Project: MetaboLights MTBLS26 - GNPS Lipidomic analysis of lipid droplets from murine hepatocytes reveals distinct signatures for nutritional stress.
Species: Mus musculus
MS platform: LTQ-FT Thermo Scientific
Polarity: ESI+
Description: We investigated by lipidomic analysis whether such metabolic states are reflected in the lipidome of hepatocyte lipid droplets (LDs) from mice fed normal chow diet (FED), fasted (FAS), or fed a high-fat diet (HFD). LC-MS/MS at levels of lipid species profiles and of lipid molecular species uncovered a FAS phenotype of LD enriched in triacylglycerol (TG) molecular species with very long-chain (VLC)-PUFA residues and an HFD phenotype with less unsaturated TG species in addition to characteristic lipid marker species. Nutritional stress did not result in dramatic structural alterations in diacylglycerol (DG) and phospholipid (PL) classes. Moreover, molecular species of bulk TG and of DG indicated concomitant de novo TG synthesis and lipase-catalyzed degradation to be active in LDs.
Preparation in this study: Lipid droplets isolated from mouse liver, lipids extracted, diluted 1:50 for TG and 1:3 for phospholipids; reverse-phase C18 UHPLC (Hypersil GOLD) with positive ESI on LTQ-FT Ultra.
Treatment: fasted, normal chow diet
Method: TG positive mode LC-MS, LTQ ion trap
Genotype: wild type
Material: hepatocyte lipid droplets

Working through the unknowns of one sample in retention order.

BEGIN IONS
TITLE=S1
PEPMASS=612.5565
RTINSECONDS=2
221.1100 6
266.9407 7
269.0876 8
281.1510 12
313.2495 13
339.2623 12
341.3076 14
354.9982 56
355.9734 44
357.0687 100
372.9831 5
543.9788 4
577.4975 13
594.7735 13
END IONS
Tentative composition C37H74NO5+. Some main peaks are unassigned, so the spectrum may be mixed.

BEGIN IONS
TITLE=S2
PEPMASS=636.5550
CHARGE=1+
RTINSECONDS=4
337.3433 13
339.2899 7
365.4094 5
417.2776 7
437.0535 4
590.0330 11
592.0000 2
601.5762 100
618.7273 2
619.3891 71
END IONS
Tentative composition C39H74NO5+. A better scan would help confirm this. Some main peaks are unassigned, so the spectrum may be mixed.

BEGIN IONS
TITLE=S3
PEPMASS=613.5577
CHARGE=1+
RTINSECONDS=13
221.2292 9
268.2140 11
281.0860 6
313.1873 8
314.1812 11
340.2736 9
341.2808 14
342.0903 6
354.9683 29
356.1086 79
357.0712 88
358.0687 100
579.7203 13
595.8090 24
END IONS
Tentative composition C37H74NO5+. The selected precursor is its M+1 isotope peak.

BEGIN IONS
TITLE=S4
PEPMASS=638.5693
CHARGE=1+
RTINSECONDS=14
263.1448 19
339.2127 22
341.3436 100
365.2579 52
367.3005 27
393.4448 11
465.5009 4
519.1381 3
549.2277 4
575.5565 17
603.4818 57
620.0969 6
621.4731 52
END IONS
Tentative composition C39H76NO5+. A better scan would help confirm this. Some main peaks are unassigned, so the spectrum may be mixed.

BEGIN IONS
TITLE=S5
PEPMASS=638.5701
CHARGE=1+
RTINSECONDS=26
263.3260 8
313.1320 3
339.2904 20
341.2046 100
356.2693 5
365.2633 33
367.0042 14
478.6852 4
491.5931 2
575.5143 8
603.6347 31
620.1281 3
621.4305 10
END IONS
Tentative composition C39H76NO5+. Some main peaks are unassigned, so the spectrum may be mixed.

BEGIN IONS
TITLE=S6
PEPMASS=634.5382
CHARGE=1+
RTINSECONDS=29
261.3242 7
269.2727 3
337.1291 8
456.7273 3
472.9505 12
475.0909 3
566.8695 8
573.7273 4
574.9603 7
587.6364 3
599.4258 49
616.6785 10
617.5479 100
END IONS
Reads as inorganic or metal-containing ion.

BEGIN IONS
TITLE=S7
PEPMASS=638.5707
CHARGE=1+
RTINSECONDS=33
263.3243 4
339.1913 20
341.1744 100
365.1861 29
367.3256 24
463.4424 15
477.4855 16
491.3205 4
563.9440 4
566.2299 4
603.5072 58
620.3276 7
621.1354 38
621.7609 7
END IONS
Tentative composition C39H76NO5+.

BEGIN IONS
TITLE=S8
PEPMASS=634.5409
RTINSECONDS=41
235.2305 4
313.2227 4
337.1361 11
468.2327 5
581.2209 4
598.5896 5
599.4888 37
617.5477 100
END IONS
Tentative composition C39H72NO5+. Some main peaks are unassigned, so the spectrum may be mixed.

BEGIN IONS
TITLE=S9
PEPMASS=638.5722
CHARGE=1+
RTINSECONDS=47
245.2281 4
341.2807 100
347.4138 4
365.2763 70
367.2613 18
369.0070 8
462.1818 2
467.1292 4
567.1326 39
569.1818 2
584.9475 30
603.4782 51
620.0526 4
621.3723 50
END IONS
Tentative composition C39H76NO5+.

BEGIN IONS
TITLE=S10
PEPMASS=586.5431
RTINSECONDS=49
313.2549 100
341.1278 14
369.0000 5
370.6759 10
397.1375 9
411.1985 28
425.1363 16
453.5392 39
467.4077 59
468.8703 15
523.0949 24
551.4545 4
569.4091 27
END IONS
Tentative composition C35H72NO5+. A better scan would help confirm this. Some main peaks are unassigned, so the spectrum may be mixed.

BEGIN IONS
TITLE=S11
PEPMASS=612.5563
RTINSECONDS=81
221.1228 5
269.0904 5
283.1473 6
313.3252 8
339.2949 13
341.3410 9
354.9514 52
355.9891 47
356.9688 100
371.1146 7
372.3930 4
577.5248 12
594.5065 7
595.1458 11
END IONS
Tentative composition C37H74NO5+. Some main peaks are unassigned, so the spectrum may be mixed.

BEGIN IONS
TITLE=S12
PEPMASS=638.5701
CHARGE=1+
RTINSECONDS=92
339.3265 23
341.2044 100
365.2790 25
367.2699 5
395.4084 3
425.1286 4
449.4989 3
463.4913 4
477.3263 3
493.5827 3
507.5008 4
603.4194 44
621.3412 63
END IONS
Tentative composition C39H76NO5+. A better scan would help confirm this. Some main peaks are unassigned, so the spectrum may be mixed.

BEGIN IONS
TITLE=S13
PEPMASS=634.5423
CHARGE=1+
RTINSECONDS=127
335.0909 3
351.9091 2
472.8182 2
552.5023 6 C34H66NO4+ loss of C5H6O
565.7751 9
566.6033 23
574.3140 6
599.5330 35
617.5126 100 C39H69O5+ loss of NH3
END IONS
Tentative composition C39H72NO5+.

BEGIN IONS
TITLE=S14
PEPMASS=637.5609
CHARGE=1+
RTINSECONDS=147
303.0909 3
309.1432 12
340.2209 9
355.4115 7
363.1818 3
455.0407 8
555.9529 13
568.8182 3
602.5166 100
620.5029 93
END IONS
Reads as inorganic or metal-containing ion.

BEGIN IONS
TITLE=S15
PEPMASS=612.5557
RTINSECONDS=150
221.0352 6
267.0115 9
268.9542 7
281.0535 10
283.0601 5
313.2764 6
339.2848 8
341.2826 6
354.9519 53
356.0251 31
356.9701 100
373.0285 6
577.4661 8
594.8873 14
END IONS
Tentative composition C37H74NO5+. Some main peaks are unassigned, so the spectrum may be mixed.

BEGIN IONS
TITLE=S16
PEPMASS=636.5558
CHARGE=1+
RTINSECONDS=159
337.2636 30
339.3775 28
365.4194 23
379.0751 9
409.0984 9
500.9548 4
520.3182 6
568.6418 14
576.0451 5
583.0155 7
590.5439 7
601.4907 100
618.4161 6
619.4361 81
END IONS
Tentative composition C39H74NO5+. A better scan would help confirm this. Some main peaks are unassigned, so the spectrum may be mixed.

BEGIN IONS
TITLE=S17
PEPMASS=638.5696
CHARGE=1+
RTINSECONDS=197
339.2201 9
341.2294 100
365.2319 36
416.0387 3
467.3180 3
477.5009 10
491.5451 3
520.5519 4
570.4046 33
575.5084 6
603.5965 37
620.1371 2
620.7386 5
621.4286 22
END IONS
Tentative composition C39H76NO5+. A better scan would help confirm this. Some main peaks are unassigned, so the spectrum may be mixed.

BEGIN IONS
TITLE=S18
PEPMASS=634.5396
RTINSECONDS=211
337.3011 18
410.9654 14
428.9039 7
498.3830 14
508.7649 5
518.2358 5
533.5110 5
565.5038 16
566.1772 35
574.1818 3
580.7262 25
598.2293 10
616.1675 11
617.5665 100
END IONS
Tentative composition C37H73NNaO5+. This ion alone may not settle the call. Some main peaks are unassigned, so the spectrum may be mixed.

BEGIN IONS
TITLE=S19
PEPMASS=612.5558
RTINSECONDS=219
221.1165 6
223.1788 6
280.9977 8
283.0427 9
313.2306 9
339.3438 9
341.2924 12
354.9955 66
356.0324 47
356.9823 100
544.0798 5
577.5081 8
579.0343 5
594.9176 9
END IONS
Tentative composition C37H74NO5+. A better scan would help confirm this. Some main peaks are unassigned, so the spectrum may be mixed.

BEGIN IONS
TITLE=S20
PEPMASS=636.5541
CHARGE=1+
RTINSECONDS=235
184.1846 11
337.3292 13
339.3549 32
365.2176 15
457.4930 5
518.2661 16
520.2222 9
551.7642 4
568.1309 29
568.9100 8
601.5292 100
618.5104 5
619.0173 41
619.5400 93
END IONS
Tentative composition C39H74NO5+. A better scan would help confirm this. Some main peaks are unassigned, so the spectrum may be mixed.

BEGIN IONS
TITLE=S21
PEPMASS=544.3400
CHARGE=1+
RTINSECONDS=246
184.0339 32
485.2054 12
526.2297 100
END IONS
Tentative composition C28H51NO7P+. A better scan would help confirm this. Some main peaks are unassigned, so the spectrum may be mixed.

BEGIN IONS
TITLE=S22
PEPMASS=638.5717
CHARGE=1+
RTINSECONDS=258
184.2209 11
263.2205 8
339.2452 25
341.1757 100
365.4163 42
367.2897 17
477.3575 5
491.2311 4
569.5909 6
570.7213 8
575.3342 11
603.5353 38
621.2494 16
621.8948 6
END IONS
Tentative composition C39H76NO5+.

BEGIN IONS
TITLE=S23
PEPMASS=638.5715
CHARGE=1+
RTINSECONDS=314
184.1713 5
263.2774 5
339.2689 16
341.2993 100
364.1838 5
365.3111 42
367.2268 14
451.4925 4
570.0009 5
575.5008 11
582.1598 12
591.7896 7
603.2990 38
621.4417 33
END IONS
Tentative composition C39H76NO5+. Some main peaks are unassigned, so the spectrum may be mixed.

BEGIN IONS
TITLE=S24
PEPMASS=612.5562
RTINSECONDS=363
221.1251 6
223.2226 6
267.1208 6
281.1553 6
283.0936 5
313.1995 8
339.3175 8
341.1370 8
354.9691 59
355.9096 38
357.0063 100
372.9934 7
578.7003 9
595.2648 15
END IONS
Tentative composition C37H74NO5+. A better scan would help confirm this. Some main peaks are unassigned, so the spectrum may be mixed.

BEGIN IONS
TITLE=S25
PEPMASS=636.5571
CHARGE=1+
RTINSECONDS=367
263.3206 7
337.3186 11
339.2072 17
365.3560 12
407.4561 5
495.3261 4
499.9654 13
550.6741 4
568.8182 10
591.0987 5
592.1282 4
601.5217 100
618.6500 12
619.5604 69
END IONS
Tentative composition C39H74NO5+.

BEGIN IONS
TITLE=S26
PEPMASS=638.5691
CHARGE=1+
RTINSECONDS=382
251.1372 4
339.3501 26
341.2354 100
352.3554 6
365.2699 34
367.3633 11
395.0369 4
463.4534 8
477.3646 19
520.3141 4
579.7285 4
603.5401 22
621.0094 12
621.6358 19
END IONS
Tentative composition C39H76NO5+. A better scan would help confirm this.

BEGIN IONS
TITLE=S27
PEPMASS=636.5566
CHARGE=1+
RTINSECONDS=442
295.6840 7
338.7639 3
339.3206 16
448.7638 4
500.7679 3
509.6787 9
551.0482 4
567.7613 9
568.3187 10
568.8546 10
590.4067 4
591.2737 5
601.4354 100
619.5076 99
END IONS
Tentative composition C39H74NO5+. A better scan would help confirm this. Some main peaks are unassigned, so the spectrum may be mixed.

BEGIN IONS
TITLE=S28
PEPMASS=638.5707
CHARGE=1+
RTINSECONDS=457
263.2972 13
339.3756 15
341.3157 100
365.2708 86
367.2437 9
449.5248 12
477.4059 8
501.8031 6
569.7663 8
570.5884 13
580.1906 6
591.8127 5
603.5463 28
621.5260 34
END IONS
Tentative composition C39H76NO5+. Some main peaks are unassigned, so the spectrum may be mixed.

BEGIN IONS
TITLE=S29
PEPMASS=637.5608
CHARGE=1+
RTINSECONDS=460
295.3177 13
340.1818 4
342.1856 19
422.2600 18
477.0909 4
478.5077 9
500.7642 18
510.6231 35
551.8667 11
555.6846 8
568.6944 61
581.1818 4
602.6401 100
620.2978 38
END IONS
Tentative composition C39H74NO5+. The selected precursor is its M+1 isotope peak.
